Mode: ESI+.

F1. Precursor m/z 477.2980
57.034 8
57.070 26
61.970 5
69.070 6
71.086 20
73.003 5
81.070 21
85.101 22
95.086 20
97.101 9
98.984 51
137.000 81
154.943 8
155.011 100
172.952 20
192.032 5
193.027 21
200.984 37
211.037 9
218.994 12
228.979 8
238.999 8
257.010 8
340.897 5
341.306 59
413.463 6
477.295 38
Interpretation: Tentative composition C24H46O7P+. Another ion of the same compound would help confirm this. (p = 0.73). Elutes at 450 s.
Fragment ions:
57.034: C3H5O+
57.070: C4H9+
69.070: C5H9+
71.086: C5H11+
81.070: C6H9+
85.101: C6H13+
95.086: C7H11+
97.101: C7H13+
98.984: H4O4P+
137.000: C3H6O4P+
155.011: C3H8O5P+
193.027: C6H10O5P+
211.037: C6H12O6P+
341.306: C21H41O3+
477.295: C24H46O7P+ precursor

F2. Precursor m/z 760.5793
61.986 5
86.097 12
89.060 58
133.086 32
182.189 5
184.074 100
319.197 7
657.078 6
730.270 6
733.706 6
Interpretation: By mass alone: 133.086 C6H13O3+, 89.060 C4H9O2+, 86.097 C5H12N+. Formula: undetermined. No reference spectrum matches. Elutes at 455 s.

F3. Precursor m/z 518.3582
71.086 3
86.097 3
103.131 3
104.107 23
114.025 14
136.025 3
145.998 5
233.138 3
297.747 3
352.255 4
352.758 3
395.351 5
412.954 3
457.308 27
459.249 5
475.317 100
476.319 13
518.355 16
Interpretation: Likely the lipid LPE O-20:0 (C25H54NO6P, [M+Na]+). (p = 0.75). Elutes at 460 s.
Fragment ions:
104.107: C5H14NO+
145.998: C2H6NNaO3P+
395.351: C23H48NaO3+
457.308: C23H47NaO5P+
475.317: C23H49NaO6P+
518.355: C25H54NNaO6P+ precursor

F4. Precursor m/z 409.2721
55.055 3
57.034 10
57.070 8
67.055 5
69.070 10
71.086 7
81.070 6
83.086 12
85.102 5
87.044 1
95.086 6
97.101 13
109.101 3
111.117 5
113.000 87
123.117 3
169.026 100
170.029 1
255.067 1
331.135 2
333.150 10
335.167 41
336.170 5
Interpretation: Ion C20H42O6P+, likely [M+H]+ of C20H41O6P; structure open. This scan alone may not settle the call. (p = 0.82). Elutes at 455 s.
Candidates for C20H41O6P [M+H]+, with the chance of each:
0.15 CCCCCCCCCCCCCCCC1OCC(COP(=O)(O)OC)O1 (in silico)
0.85 none of these
Fragment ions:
57.034: C3H5O+
57.070: C4H9+
67.055: C5H7+
69.070: C5H9+
71.086: C5H11+
81.070: C6H9+
83.086: C6H11+
85.102: C6H13+
95.086: C7H11+
97.101: C7H13+
111.117: C8H15+
113.000: CH6O4P+
169.026: C4H10O5P+

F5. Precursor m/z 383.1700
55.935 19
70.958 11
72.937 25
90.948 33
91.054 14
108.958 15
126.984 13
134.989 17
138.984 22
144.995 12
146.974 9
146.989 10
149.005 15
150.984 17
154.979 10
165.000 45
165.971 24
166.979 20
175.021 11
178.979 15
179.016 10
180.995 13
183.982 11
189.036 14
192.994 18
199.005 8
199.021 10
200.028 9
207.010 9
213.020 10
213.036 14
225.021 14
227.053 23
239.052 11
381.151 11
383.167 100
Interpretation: Probably not a sample metabolite as such: iron adduct ion, FeC13H33N3O6+. This scan alone may not settle the call. (p = 0.79). Elutes at 463 s.

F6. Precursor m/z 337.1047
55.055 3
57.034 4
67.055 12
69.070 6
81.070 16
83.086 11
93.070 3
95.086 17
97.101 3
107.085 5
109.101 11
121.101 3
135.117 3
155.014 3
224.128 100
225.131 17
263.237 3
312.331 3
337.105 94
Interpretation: Tentative composition C18H18NaO5+. This scan alone may not settle the call. Elutes at 463 s.

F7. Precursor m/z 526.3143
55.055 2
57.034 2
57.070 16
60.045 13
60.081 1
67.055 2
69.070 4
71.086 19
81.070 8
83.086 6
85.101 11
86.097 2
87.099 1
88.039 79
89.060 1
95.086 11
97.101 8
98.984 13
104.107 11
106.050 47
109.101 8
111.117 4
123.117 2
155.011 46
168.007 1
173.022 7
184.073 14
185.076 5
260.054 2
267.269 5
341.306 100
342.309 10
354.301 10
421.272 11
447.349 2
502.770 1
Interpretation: A weak lead: LPS 18:0, C24H48NO9P, [M+H]+. (p = 0.92). Elutes at 462 s.
Fragment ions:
57.070: C4H9+
60.045: C2H6NO+
71.086: C5H11+
81.070: C6H9+
83.086: C6H11+
85.101: C6H13+
88.039: C3H6NO2+
95.086: C7H11+
97.101: C7H13+
98.984: H4O4P+
104.107: C5H14NO+
106.050: C3H8NO3+
109.101: C8H13+
155.011: C3H8O5P+
173.022: C3H10O6P+
184.073: C5H15NO4P+
267.269: C18H35O+
341.306: C21H41O3+
354.301: C21H40NO3+
421.272: C21H42O6P+

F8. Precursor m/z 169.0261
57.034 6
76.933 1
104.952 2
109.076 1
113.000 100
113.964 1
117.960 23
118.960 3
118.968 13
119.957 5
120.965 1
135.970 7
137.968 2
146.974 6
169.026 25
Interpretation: Ion C4H10O5P+, likely [M+H]+ of C4H9O5P; structure open. This scan alone may not settle the call. (p = 0.84). Elutes at 456 s.
Candidates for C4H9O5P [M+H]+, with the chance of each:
0.12 methyl oxiran-2-ylmethyl hydrogen phosphate, COP(=O)(O)OCC1CO1
0.03 COP1(=O)OCC(O)CO1
0.85 none of these
Fragment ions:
57.034: C3H5O+
113.000: CH6O4P+
169.026: C4H10O5P+ precursor

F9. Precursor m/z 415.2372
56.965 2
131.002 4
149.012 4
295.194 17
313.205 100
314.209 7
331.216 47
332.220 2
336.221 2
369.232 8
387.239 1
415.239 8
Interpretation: Tentative formulas, best first: C19H35N4O4S+, score 0.43. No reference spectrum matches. Elutes at 457 s.

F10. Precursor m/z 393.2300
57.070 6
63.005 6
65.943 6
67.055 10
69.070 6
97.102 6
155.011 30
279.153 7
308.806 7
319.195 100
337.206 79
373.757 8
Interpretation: By mass alone: 97.102 C7H13+, 69.070 C5H9+, 67.055 C5H7+, 57.070 C4H9+. Formula: undetermined. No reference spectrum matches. Elutes at 449 s.

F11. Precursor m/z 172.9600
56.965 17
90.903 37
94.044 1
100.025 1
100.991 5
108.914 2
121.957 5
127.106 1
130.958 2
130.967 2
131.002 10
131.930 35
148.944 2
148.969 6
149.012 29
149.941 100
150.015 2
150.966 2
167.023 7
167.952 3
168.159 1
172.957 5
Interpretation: Likely inorganic or metal-containing ion. (p = 0.80). Elutes at 451 s.

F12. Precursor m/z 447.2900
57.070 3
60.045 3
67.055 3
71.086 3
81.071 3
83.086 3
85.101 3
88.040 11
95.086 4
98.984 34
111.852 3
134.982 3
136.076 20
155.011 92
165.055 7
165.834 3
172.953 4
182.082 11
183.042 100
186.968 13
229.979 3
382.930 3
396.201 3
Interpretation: By mass alone: 136.076 C8H10NO+, 88.040 C3H6NO2+. Formula: undetermined. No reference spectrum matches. Elutes at 456 s.

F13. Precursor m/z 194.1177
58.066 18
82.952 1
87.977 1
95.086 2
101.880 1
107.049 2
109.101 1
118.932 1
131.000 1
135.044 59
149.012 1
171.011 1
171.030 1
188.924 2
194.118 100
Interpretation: Tentatively (4-carboxyphenyl)methyl-trimethylazanium, C[N+](C)(C)Cc1ccc(C(=O)O)cc1 (C11H16NO2, [M]+). (p = 0.57). Elutes at 453 s.
Candidates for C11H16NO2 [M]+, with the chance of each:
0.57 (4-carboxyphenyl)methyl-trimethylazanium, C[N+](C)(C)Cc1ccc(C(=O)O)cc1
0.06 (3-carboxyphenyl)methyl-trimethylazanium, C[N+](C)(C)Cc1cccc(C(=O)O)c1
0.37 none of these
Fragment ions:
58.066: C3H8N+
135.044: C8H7O2+
194.118: C11H16NO2+ precursor

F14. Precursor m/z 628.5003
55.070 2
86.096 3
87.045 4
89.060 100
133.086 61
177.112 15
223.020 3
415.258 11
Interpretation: [M+NH4]+ of C32H66O10; a weak lead is CCCCCCCCCCCCCCOCCOCCOCCOCCOCCOCCOCCOCCOCCO or something close to it. (p = 0.66). Elutes at 461 s.
Candidates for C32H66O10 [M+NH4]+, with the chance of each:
0.66 CCCCCCCCCCCCCCOCCOCCOCCOCCOCCOCCOCCOCCOCCO
0.34 none of these
Fragment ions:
87.045: C4H7O2+
89.060: C4H9O2+
133.086: C6H13O3+
177.112: C8H17O4+

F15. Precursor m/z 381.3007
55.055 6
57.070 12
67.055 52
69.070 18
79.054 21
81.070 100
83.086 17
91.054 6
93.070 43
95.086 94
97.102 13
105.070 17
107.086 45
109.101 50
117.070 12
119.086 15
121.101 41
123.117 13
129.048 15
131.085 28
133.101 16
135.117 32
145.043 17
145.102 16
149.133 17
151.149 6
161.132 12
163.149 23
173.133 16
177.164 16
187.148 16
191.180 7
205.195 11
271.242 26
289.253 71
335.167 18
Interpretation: Ion C23H41O4+, likely [M+H]+ of C23H40O4; structure open. Likely class: Glycerolipids. (p = 0.97). Elutes at 455 s.
Fragment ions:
55.055: C4H7+
57.070: C4H9+
67.055: C5H7+
69.070: C5H9+
79.054: C6H7+
81.070: C6H9+
83.086: C6H11+
91.054: C7H7+
93.070: C7H9+
95.086: C7H11+
97.102: C7H13+
105.070: C8H9+
107.086: C8H11+
109.101: C8H13+
117.070: C9H9+
119.086: C9H11+
121.101: C9H13+
123.117: C9H15+
131.085: C10H11+
133.101: C10H13+
135.117: C10H15+
145.102: C11H13+
149.133: C11H17+
151.149: C11H19+
161.132: C12H17+
163.149: C12H19+
173.133: C13H17+
177.164: C13H21+
187.148: C14H19+
191.180: C14H23+
205.195: C15H25+
271.242: C20H31+
289.253: C20H33O+

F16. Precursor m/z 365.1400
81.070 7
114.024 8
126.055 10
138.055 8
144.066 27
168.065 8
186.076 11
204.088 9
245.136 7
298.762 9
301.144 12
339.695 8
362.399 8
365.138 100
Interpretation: By mass alone: 144.066 C6H10NO3+, 138.055 C7H8NO2+, 81.070 C6H9+. Formula: undetermined. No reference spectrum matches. Elutes at 456 s.

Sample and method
Organism: Mus musculus
Instrument: Q Exactive
Study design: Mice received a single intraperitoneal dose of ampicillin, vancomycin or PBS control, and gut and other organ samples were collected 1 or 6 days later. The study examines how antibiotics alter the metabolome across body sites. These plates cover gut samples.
Extract: methanol-water (1:1)
Method: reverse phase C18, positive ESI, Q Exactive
Data set: ABX 3D Mouse Plates 1-16
